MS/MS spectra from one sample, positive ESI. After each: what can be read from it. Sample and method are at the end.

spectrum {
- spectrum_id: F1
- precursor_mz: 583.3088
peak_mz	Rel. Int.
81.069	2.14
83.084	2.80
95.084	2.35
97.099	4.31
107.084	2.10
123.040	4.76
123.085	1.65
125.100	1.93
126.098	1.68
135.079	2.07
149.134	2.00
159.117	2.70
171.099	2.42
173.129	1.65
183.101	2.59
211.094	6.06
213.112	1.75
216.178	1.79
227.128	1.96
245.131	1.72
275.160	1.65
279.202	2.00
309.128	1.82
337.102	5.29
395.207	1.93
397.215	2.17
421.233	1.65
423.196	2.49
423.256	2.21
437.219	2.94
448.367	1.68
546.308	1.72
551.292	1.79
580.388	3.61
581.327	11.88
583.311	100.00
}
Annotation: Ion formula probably C28H48NaO11+. This ion alone may not settle the call. RT = 4.2 min

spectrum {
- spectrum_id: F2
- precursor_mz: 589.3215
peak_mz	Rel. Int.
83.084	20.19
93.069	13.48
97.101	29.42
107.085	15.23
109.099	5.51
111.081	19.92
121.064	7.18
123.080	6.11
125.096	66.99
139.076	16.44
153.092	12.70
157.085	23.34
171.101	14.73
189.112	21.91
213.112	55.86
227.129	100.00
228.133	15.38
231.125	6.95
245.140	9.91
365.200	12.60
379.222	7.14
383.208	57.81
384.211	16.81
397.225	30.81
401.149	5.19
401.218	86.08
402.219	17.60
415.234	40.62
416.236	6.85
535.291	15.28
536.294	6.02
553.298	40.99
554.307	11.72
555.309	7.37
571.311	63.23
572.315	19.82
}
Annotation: Ion formula probably C29H49O12+. RT = 4.3 min.
Peaks: 97.101 C7H13+; 107.085 C8H11+; 111.081 C7H11O+; 121.064 C8H9O+; 123.080 C8H11O+; 125.096 C8H13O+; 139.076 C8H11O2+; 157.085 C8H13O3+; 171.101 C9H15O3+; 189.112 C9H17O4+; 213.112 C11H17O4+; 227.129 C12H19O4+; 383.208 C20H31O7+; 401.218 C20H33O8+ (loss of C9H16O4); 415.234 C21H35O8+ (loss of C8H14O4); 535.291 C29H43O9+ (loss of 3 H2O); 571.311 C29H47O11+ (loss of H2O)

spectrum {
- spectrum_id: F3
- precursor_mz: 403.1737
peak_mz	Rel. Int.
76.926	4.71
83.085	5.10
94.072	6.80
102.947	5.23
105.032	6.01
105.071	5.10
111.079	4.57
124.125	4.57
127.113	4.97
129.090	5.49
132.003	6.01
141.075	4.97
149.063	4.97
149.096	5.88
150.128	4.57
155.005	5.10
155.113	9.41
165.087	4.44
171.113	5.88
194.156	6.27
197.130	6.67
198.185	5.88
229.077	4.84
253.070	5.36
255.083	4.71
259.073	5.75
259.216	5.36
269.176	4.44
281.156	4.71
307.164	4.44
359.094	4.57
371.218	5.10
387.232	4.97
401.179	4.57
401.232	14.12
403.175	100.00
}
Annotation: Ion formula probably C20H28NaO7+. This ion alone may not settle the call. RT = 4.3 min

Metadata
Sample origin: Homo sapiens
Instrument: maXis
Extract: 90% ethanol
Cesarean delivery: No
Clinical group: rotavirus vaccine responder
Material: stool
Treatment: antibiotic use: <6 months
Dataset: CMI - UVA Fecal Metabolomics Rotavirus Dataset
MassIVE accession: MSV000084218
